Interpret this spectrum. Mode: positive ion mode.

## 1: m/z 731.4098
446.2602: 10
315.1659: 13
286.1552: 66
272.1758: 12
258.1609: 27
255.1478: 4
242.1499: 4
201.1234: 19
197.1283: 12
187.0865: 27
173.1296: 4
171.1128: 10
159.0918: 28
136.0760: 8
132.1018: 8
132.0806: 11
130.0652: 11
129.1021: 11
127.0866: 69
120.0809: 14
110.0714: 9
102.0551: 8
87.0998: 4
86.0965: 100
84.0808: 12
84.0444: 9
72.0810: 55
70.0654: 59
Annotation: [M+H]+ of C35H54N8O9; a weak lead is CC(C)CC(N)C(=O)N1CCCC1C(=O)NC(Cc1ccccc1)C(=O)NC(CC(N)=O)C(=O)NC(CCC(N)=O)C(=O)NC(CC(C)C)C(=O)O or something close to it. Class: Polypeptides. This scan alone may not settle the call. Confidence 0.51. RT 3.4 min.
Ranked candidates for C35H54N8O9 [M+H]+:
- 22% CC(C)CC(N)C(=O)N1CCCC1C(=O)NC(Cc1ccccc1)C(=O)NC(CC(N)=O)C(=O)NC(CCC(N)=O)C(=O)NC(CC(C)C)C(=O)O
- 78% none of these

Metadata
Organism: Mus musculus
Acquired on: Q Exactive
Preparation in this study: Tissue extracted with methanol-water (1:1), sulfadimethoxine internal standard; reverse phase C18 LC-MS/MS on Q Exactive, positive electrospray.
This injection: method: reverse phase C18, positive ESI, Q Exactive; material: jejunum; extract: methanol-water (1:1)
Project: ABX 3D Mouse Plates 1-16
Repository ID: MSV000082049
